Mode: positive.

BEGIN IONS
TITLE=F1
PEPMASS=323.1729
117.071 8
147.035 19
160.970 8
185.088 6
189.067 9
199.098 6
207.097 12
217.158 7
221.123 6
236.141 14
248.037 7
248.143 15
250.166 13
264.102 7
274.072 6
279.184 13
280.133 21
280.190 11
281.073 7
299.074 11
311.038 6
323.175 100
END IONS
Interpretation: Best ion formula, uncertain: C20H23N2O2+. This scan alone may not settle the call. Retention time: 3.1 min.

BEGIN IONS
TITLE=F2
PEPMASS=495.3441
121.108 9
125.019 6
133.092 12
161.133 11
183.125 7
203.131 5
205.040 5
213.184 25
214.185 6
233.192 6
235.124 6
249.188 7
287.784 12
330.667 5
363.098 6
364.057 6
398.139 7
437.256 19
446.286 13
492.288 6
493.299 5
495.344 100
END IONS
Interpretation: Composition C30H48NaO4+; not identified further. This ion alone may not settle the call. Retention time: 6.0 min.

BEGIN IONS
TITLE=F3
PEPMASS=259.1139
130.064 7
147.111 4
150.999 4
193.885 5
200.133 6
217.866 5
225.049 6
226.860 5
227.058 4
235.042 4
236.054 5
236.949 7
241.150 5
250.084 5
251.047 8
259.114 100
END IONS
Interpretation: Best ion formula, uncertain: C10H20NaO6+. This ion alone may not settle the call. Retention time: 2.5 min.

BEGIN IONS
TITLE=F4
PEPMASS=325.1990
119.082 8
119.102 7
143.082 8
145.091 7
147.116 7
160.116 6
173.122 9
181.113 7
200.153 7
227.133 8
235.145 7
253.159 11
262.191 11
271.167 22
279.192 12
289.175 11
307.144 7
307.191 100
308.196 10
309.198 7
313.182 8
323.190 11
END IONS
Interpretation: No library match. No confident formula. Precursor loses 2 H2O to 289.175, CH2O2 to 279.192, 3 H2O to 271.167. By mass alone: 147.116 C11H15+. Retention time: 4.2 min.

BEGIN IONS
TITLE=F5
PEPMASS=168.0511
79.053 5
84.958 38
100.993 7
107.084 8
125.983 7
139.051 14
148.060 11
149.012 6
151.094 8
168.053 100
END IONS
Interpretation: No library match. No confident formula. Retention time: 2.4 min.

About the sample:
Sample origin: Homo sapiens
Acquired on: maXis
Study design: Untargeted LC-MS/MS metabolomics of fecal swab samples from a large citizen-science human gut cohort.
Material: feces
Extract: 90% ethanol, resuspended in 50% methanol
Title: AmericanGut3K dataset
Repository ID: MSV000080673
